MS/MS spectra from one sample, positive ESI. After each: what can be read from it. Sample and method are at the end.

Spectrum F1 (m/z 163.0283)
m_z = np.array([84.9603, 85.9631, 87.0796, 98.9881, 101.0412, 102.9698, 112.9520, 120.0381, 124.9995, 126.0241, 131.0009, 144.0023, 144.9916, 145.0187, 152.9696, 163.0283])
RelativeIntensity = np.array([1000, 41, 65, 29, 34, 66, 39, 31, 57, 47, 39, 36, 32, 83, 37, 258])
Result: Best ion formula, uncertain: C11H3N2+. Possibly formed in the source. Some main peaks are unassigned, so the spectrum may be mixed. tR 0.9 min.

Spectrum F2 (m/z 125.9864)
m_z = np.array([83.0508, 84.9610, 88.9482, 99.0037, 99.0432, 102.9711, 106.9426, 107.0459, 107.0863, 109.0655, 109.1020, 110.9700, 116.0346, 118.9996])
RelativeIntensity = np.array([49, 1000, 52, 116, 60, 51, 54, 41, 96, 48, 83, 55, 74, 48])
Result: Unknown. tR 0.9 min.

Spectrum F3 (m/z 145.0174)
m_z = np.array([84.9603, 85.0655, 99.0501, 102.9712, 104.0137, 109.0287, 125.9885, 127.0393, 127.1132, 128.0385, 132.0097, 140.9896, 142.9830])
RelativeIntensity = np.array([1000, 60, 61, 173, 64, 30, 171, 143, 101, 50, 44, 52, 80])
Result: Reads as inorganic or metal-containing ion. tR 0.6 min.

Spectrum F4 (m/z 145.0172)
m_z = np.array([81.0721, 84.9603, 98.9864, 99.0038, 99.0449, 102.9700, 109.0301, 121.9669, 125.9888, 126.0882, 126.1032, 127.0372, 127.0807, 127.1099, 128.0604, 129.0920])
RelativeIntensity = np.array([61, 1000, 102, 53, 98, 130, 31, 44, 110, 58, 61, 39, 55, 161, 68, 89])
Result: Reads as inorganic or metal-containing ion. tR 0.6 min.

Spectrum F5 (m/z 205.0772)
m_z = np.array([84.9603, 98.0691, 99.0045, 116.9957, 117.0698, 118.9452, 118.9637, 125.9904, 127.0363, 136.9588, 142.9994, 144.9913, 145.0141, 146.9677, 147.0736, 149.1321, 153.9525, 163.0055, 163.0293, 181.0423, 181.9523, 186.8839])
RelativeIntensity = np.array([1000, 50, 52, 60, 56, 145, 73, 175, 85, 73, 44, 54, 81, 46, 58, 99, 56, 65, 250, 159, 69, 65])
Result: Neutral losses: C3H6 to 163.0293. Low-mass fragments fit 117.0698 C9H9+. tR 1.1 min.

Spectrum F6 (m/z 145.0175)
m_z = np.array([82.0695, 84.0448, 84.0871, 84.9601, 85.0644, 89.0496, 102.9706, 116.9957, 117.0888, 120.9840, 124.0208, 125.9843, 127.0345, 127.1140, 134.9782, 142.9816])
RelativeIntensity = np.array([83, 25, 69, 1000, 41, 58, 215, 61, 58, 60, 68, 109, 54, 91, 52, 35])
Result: Reads as inorganic or metal-containing ion. tR 0.6 min.

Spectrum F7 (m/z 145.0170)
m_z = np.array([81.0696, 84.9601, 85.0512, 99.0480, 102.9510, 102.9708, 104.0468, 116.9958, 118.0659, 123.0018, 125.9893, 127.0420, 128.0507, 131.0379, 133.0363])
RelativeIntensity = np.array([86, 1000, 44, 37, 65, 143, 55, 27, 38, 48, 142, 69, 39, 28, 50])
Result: Reads as inorganic or metal-containing ion. tR 0.5 min.

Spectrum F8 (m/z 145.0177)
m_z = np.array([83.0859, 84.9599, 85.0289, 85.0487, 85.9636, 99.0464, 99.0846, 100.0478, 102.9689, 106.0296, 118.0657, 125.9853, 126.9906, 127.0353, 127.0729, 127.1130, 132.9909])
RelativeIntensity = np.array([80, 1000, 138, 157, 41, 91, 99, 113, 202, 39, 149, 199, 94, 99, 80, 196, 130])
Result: Low-mass fragments fit 85.0289 C4H5O2+. tR 1.2 min.

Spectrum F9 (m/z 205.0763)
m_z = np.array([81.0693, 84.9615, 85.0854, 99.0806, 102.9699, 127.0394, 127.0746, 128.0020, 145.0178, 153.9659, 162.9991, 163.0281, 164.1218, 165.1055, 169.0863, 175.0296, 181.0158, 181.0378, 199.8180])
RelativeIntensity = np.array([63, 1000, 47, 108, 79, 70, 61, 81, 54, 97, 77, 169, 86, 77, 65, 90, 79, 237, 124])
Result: Unknown. tR 0.8 min.

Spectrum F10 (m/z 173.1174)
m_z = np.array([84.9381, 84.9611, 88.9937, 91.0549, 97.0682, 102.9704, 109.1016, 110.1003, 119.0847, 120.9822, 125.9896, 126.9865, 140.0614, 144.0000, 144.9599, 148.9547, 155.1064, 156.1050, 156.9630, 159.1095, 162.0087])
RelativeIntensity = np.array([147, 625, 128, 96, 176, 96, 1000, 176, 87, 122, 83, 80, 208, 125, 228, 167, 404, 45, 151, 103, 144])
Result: C9H17O3+; most likely C9H16O3 as [M+H]+. No structure assigned. Some main peaks are unassigned, so the spectrum may be mixed. tR 1.0 min.

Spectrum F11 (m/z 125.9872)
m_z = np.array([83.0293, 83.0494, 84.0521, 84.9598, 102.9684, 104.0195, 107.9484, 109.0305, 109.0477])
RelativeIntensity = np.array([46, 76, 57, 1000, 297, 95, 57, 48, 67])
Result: Reads as calcium adduct ion (CaC3H4NO2+). tR 0.9 min.

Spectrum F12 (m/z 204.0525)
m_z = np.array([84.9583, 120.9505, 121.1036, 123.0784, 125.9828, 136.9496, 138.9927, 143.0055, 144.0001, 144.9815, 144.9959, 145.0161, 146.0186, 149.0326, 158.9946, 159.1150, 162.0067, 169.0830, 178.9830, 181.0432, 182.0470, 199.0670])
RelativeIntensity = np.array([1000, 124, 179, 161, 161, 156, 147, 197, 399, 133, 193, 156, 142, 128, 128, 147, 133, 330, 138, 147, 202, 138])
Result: Neutral losses: C3H6 to 162.0067, C2H7N to 158.9946. tR 0.9 min.

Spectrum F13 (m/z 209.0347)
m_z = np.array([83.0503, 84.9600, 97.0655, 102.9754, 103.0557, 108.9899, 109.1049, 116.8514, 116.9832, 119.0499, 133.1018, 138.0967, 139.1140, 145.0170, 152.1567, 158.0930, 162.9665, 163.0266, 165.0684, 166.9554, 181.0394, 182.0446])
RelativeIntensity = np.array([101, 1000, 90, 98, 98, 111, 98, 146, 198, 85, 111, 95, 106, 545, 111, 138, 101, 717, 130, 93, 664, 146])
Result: Neutral losses: CO to 181.0394. tR 0.8 min.

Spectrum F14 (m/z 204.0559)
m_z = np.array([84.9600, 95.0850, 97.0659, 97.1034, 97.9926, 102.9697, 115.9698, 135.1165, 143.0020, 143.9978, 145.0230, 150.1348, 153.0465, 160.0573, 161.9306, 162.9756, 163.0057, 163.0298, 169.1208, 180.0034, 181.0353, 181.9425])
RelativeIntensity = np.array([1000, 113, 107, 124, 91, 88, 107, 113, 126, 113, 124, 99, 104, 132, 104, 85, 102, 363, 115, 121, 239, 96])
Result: Unknown. tR 0.9 min.

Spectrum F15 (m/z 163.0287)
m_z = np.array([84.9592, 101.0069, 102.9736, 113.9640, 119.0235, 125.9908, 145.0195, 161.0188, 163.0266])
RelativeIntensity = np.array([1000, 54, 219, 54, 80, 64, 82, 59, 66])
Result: Reads as inorganic or metal-containing ion. tR 1.0 min.

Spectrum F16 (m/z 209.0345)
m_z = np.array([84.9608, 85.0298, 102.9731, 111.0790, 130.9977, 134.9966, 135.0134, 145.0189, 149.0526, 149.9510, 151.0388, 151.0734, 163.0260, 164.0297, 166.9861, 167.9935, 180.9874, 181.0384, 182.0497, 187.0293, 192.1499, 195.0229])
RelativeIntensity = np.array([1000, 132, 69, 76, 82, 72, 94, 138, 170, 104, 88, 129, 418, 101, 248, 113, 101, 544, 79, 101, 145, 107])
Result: Neutral losses: CO to 181.0384, CH2O2 + H2O to 145.0189. tR 0.5 min.

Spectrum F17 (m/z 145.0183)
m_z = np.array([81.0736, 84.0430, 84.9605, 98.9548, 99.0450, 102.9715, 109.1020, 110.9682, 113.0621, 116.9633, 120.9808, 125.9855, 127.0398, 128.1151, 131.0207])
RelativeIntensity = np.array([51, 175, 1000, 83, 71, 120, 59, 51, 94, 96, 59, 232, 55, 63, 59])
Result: Reads as inorganic or metal-containing ion. tR 0.5 min.

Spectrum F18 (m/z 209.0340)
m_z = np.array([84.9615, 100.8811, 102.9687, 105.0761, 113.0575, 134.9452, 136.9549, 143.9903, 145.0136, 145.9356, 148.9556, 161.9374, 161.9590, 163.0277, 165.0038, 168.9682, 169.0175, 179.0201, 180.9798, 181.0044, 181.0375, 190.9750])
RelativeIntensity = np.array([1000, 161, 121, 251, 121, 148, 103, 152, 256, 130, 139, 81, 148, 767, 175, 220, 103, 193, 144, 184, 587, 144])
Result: Neutral losses: CH2O2 to 163.0277. tR 0.5 min.

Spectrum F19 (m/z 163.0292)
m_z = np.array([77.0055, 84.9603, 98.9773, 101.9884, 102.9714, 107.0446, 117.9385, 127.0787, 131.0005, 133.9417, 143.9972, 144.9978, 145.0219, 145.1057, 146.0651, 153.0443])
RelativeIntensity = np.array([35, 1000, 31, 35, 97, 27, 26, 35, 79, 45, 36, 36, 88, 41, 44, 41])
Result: Best ion formula, uncertain: C11H3N2+. Possibly formed in the source. Some main peaks are unassigned, so the spectrum may be mixed. tR 0.9 min.

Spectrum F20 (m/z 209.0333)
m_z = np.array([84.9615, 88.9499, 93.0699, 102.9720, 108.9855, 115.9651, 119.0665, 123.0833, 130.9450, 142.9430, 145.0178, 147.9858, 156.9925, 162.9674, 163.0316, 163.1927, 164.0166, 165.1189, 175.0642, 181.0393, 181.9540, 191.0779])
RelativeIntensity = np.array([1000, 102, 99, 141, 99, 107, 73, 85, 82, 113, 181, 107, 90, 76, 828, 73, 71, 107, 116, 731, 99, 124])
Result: Neutral losses: CO to 181.0393, CH2O2 + H2O to 145.0178. tR 0.8 min.

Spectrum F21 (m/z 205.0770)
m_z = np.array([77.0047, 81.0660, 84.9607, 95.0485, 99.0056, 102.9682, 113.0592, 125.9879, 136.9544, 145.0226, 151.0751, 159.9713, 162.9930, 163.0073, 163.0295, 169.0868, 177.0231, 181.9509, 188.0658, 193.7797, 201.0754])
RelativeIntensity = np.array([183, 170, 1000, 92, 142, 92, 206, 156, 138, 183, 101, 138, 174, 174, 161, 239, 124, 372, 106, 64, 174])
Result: Neutral losses: C3H6 to 163.0295. tR 1.3 min.

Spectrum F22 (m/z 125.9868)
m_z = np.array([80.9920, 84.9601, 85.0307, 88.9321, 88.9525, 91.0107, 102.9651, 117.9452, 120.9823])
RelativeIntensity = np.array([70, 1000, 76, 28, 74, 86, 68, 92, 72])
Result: Reads as calcium adduct ion (CaC3H4NO2+). This scan alone may not settle the call. tR 0.9 min.

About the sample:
Acquired on: maXis 4G
Run type: blank
Data set: Nobel twin study blood plasma
Accession: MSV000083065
